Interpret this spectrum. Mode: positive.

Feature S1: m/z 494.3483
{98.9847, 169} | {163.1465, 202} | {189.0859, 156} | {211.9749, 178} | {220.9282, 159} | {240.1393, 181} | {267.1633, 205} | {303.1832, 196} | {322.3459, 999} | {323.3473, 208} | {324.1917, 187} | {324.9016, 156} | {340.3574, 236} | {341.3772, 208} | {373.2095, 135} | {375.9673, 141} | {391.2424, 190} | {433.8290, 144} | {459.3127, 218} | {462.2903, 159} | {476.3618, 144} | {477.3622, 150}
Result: Ion formula probably C28H48NO6+. This spectrum alone may not be enough to confirm it. Some main peaks are unassigned, so the spectrum may be mixed. tR 456 s.

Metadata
Source: Acropora yongei
Acquired on: maXis
Extract: 70% methanol
Material: coral tissue extract
Method: C18 UPLC, positive ESI, maXis Q-TOF
Data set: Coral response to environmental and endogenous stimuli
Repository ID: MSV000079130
